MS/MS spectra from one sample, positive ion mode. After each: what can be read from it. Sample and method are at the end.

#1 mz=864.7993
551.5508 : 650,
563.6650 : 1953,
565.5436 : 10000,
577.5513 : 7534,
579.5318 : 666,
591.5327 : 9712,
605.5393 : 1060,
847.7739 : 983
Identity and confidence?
Tentative composition C54H106NO6+. Confidence 0.88. Retention 28.1 min.
Peaks:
- 591.5327 C38H71O4+
- 605.5393 C38H71NO4+•
- 847.7739 C54H103O6+ (loss of NH3)

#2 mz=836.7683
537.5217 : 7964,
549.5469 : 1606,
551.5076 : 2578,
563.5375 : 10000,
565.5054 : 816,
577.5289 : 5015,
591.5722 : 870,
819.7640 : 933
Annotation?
Ion C52H102NO6+, likely [M+NH4]+ of C52H98O6; structure open. A better scan would help confirm this. Confidence 0.91. Retention 27.7 min.
Peaks:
- 537.5217 C35H69O3+
- 563.5375 C37H71O3+
- 591.5722 C39H75O3+

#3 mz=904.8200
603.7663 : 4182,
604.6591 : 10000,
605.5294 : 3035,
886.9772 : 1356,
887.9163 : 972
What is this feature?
Tentative composition C57H108NO6+. What was isolated is the M+2 isotope of that ion. Retention 27.9 min.

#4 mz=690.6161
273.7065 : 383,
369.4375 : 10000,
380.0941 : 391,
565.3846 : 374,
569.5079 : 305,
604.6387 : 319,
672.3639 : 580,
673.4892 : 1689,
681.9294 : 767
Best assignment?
Tentative composition C47H80NO2+. A better scan would help confirm this. Some main peaks are unassigned, so the spectrum may be mixed. Retention 28.1 min.

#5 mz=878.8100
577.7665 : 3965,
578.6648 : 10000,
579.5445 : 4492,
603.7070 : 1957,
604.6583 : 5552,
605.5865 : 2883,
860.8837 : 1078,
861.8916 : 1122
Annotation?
Tentative composition C55H106NO6+. What was isolated is the M+2 isotope of that ion. Retention 27.9 min.

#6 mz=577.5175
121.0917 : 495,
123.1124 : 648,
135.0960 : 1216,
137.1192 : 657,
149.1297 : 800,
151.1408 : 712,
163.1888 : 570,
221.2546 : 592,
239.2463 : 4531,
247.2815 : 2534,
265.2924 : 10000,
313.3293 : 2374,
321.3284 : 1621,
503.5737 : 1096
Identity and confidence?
Tentative composition C37H69O4+. Some main peaks are unassigned, so the spectrum may be mixed. Retention 27.9 min.

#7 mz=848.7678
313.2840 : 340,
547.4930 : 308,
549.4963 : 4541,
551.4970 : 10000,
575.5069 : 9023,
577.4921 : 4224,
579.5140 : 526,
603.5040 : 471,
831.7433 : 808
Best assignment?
Ion formula C53H102NO6+; adduct and structure open. A better scan would help confirm this. Some main peaks are unassigned, so the spectrum may be mixed. Retention 27.7 min.

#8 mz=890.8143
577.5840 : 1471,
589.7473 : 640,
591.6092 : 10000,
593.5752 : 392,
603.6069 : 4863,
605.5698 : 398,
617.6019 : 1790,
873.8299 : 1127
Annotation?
Tentative composition C56H108NO6+. Retention 28.1 min.
Peaks:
- 591.6092 C40H79O2+
- 603.6069 C41H79O2+

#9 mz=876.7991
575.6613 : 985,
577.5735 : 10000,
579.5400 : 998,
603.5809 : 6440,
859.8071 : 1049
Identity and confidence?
Ion formula C55H106NO6+; adduct and structure open. A better scan would help confirm this. Retention 28.0 min.

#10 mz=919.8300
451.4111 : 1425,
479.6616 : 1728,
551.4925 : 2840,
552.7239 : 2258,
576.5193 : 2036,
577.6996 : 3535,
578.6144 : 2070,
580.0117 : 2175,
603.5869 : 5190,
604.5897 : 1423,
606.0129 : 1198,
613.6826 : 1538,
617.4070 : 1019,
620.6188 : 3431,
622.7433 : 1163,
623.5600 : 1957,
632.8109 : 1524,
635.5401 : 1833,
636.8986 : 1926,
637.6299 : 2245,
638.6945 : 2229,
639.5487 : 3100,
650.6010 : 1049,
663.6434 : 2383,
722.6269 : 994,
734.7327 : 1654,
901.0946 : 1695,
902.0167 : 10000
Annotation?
Tentative composition C57H109N2O6+. What was isolated is the M+2 isotope of that ion. Retention 28.0 min.

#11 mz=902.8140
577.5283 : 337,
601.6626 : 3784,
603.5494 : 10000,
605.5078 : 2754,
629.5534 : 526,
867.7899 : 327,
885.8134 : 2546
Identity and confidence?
Tentative composition C57H108NO6+. A better scan would help confirm this. Some main peaks are unassigned, so the spectrum may be mixed. Retention 28.0 min.

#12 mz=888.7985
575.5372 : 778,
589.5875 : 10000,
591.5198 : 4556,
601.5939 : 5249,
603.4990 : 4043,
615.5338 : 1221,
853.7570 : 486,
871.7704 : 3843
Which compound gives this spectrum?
Ion formula C56H106NO6+; adduct and structure open. Confidence 0.94. Retention 27.7 min.
Peaks:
- 575.5372 C38H71O3+
- 591.5198 C37H69NO4+•
- 601.5939 C41H77O2+
- 603.4990 C38H67O5+
- 615.5338 C40H71O4+

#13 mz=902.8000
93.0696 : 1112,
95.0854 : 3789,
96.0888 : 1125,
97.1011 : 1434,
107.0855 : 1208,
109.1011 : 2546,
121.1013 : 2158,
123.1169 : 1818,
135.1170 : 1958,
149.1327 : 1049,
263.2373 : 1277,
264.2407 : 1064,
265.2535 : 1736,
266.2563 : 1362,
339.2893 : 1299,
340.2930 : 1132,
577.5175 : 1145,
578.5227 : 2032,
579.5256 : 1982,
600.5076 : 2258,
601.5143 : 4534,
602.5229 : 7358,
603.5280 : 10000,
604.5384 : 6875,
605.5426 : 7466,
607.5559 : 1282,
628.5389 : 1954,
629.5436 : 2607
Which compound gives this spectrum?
Fragments with one fitting formula: 149.1327 C11H17+, 135.1170 C10H15+, 123.1169 C9H15+, 121.1013 C9H13+, 109.1011 C8H13+, 107.0855 C8H11+, 97.1011 C7H13+, 95.0854 C7H11+, 93.0696 C7H9+. Retention 27.7 min.

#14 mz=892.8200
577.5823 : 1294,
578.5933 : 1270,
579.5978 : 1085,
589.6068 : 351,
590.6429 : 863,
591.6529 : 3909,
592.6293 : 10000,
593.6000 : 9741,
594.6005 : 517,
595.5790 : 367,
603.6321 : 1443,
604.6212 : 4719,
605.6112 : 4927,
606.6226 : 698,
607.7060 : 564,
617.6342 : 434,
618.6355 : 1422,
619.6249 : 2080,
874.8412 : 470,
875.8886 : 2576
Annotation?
Tentative composition C56H108NO6+. What was isolated is the M+2 isotope of that ion. Retention 28.1 min.

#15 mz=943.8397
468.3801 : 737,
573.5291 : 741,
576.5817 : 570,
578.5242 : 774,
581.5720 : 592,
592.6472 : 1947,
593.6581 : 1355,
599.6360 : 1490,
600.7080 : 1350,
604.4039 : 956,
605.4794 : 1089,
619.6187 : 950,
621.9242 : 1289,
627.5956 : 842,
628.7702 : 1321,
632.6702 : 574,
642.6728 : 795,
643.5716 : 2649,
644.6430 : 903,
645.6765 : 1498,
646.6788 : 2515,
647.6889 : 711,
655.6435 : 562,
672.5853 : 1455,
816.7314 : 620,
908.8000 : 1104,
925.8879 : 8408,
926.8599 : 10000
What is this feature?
Tentative composition C59H111N2O6+. Another ion of the same compound would help confirm this. Retention 28.0 min.

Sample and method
MS platform: LTQ Velos ETD
Preparation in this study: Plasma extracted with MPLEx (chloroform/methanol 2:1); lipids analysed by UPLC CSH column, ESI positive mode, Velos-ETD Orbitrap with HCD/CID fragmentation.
Method: LC-MS/MS lipidomics, positive mode
Run type: pooled QC
Project: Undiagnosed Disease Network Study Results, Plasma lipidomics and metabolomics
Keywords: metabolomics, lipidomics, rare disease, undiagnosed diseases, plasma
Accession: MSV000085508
